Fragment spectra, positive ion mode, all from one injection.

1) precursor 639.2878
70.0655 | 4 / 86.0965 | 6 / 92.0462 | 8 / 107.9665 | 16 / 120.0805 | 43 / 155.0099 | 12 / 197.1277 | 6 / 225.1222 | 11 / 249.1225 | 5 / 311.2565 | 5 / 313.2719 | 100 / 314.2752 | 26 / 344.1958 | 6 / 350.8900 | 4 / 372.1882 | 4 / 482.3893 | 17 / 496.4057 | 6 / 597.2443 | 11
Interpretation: Fragments with one fitting formula: 120.0805 C8H10N+, 86.0965 C5H12N+. RT = 13.8 min

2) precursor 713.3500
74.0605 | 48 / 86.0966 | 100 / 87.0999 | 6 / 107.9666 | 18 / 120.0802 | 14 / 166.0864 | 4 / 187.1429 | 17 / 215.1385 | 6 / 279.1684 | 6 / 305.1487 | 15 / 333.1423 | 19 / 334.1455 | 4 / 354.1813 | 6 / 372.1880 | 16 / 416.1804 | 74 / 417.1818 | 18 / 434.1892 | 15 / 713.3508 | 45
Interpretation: Fragments with one fitting formula: 120.0802 C8H10N+, 86.0966 C5H12N+, 74.0605 C3H8NO+. RT = 13.8 min

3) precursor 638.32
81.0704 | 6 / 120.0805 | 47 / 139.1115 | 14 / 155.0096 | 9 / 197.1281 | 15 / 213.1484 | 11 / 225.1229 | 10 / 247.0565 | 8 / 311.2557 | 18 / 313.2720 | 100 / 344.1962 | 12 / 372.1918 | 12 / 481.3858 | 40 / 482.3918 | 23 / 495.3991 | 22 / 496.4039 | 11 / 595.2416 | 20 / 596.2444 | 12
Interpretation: Fragments with one fitting formula: 139.1115 C9H15O+, 120.0805 C8H10N+, 81.0704 C6H9+. RT = 13.8 min

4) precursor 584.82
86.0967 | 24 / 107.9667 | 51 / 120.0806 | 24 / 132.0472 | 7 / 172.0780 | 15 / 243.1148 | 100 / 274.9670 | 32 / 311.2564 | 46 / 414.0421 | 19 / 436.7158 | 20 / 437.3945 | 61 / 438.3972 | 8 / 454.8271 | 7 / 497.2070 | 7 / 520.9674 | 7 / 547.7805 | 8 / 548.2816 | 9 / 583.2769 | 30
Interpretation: Fragments with one fitting formula: 120.0806 C8H10N+, 86.0967 C5H12N+. RT = 13.9 min

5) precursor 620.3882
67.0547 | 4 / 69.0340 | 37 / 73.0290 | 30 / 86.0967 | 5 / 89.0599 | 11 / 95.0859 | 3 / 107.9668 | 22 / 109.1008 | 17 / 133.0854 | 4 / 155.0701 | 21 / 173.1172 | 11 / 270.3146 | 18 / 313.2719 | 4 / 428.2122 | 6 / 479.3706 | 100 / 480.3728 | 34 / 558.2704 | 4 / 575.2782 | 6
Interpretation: Fragments with one fitting formula: 173.1172 C9H17O3+, 155.0701 C8H11O3+, 109.1008 C8H13+, 89.0599 C4H9O2+, 73.0290 C3H5O2+, 69.0340 C4H5O+. RT = 14.1 min

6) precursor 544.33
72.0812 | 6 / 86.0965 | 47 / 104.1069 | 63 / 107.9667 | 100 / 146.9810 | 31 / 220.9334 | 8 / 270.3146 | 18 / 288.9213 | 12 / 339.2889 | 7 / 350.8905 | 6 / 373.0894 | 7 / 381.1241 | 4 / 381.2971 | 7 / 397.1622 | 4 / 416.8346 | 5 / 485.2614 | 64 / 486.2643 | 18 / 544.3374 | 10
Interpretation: Fragments with one fitting formula: 104.1069 C5H14NO+, 86.0965 C5H12N+, 72.0812 C4H10N+. RT = 14.1 min

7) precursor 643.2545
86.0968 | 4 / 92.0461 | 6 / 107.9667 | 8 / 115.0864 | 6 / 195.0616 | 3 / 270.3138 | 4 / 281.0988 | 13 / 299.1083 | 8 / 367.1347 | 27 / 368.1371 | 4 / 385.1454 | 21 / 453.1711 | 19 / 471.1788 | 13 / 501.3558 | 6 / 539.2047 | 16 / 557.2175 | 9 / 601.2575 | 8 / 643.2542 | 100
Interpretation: Fragments with one fitting formula: 115.0864 C5H11N2O+, 86.0968 C5H12N+. RT = 14.1 min

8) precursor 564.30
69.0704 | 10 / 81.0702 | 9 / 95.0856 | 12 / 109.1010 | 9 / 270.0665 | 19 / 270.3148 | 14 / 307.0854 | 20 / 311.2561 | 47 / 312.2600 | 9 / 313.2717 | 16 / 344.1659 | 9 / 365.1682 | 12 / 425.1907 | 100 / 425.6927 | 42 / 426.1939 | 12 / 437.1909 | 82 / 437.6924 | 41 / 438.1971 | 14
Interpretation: Fragments with one fitting formula: 109.1010 C8H13+, 95.0856 C7H11+, 81.0702 C6H9+, 69.0704 C5H9+. RT = 14.2 min

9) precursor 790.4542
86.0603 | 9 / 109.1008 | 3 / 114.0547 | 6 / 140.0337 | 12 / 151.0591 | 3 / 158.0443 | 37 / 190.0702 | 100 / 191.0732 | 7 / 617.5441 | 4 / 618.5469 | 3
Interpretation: Fragments with one fitting formula: 140.0337 C6H6NO3+, 114.0547 C5H8NO2+, 86.0603 C4H8NO+. RT = 14.3 min

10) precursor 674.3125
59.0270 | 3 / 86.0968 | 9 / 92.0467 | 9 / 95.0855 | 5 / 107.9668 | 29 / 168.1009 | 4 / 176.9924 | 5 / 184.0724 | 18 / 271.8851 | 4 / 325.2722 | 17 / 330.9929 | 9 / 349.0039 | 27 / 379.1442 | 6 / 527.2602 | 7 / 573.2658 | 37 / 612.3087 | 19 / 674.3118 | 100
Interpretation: Fragments with one fitting formula: 95.0855 C7H11+, 86.0968 C5H12N+. RT = 14.3 min

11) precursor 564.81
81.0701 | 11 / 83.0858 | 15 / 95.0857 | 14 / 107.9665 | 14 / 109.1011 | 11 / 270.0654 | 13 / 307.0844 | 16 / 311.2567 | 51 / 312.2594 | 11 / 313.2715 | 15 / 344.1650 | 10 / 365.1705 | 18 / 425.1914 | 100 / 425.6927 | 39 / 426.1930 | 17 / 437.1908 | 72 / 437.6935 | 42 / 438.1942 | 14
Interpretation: Fragments with one fitting formula: 109.1011 C8H13+, 95.0857 C7H11+, 83.0858 C6H11+, 81.0701 C6H9+. RT = 14.6 min

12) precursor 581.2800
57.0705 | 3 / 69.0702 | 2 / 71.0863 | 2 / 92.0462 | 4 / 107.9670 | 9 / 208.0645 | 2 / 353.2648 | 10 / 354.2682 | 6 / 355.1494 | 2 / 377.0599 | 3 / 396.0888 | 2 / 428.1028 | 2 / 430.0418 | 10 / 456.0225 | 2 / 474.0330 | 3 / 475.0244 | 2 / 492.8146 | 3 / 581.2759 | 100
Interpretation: Fragments with one fitting formula: 69.0702 C5H9+, 57.0705 C4H9+. RT = 14.7 min

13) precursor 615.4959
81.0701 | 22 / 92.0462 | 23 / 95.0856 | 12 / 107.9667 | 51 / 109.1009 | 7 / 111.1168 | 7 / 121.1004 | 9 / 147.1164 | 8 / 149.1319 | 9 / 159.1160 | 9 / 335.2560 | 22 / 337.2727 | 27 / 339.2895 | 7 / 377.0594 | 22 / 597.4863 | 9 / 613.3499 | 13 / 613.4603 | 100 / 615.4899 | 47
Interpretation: Fragments with one fitting formula: 159.1160 C12H15+, 149.1319 C11H17+, 147.1164 C11H15+, 121.1004 C9H13+, 111.1168 C8H15+, 109.1009 C8H13+, 95.0856 C7H11+, 81.0701 C6H9+. RT = 14.7 min

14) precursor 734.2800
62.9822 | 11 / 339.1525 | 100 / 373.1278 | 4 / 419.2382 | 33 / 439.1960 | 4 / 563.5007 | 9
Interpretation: Unknown. RT = 14.8 min

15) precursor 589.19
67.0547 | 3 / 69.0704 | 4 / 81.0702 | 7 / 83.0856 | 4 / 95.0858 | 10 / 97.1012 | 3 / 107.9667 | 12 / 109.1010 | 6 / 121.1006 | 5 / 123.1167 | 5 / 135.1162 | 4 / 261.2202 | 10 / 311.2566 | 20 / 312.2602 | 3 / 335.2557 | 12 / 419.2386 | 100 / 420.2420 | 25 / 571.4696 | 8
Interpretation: Fragments with one fitting formula: 123.1167 C9H15+, 109.1010 C8H13+, 95.0858 C7H11+, 81.0702 C6H9+. RT = 14.9 min

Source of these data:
Species: Nostoc punctiforme
Acquired on: Q Exactive
Study design: Nostoc punctiforme wild type and a pks2 knockout mutant were grown on nitrogen-replete (BG11) and nitrogen-free (BG110) agar. Colonies and surrounding agar were extracted to compare metabolite profiles between mutant and wild type.
Preparation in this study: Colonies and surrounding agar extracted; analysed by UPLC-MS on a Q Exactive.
Sample: genotype: pks2 knockout; strain: ATCC 29133 (PCC 73102); extract: agar surrounding colonies
Data set: Nostoc punctiforme ATCC 29133
MassIVE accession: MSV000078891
